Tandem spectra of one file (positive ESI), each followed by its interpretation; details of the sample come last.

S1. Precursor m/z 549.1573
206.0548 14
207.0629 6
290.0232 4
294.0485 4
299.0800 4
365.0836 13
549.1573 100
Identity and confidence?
Tentative composition C24H30NaO13+. (p = 0.86). Elutes at 165 s.
Ranked candidates for C24H30O13 [M+Na]+: 12% COc1cc(C(=O)OCC2OC(Oc3cc(OC)c(OC)c(OC)c3)C(O)C(O)C2O)cc(OC)c1O; 4% COc1cc(OC)c(OC2OC(COC(=O)c3cc(OC)c(O)c(OC)c3)C(O)C(O)C2O)c(OC)c1 (in silico); 84% something else
Assigned peaks: 549.1573 C24H30NaO13+ (precursor); 365.0836 C15H18NaO9+; 207.0629 C9H12NaO4+; 206.0548 C9H11NaO4+•

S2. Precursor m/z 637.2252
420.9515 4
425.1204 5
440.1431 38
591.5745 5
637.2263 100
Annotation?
Tentative composition C32H38NaO12+. (p = 0.73). Elutes at 230 s.
Ranked candidates for C32H38O12 [M+Na]+: 30% COc1cc(C(O)C(CO)Oc2c(OC)cc(C3OC(c4cc(OC)c(O)c(OC)c4)C4COCC34)cc2OC)ccc1O; 11% buddlenol C, COc1cc(C(O)C(CO)Oc2c(OC)cc(C3OCC4C(c5cc(OC)c(O)c(OC)c5)OCC34)cc2OC)ccc1O; 6% COc1cc(C2OCC3C(c4cc(OC)c(OC(CO)C(O)c5cccc(O)c5OC)c(OC)c4)OCC23)cc(OC)c1O; 5% COc1ccc(C(O)C(CO)Oc2c(OC)cc(C3OCC4C(c5cc(OC)c(O)c(OC)c5)OCC34)cc2OC)cc1O; 3% COc1cc(C(O)C(OC)Oc2c(OC)cc(C3OCC4C(c5cc(OC)c(O)c(OC)c5)OCC34)cc2OC)ccc1O; 45% something else
Assigned peaks: 637.2263 C32H38NaO12+ (precursor); 440.1431 C22H25NaO8+•; 425.1204 C21H22NaO8+

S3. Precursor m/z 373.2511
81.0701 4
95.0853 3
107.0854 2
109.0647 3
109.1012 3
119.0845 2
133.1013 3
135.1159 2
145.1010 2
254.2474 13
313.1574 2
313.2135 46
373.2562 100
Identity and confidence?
Small ions: 145.1010 C11H13+, 133.1013 C10H13+, 109.1012 C8H13+, 109.0647 C7H9O+, 107.0854 C8H11+, 95.0853 C7H11+, 81.0701 C6H9+. Elutes at 307 s.

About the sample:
Source given for the study: Homo sapiens
Acquired on: Q Exactive
Extract: ethanol
Material: surface swab
Setting: house
Project: Homechem LCMS data
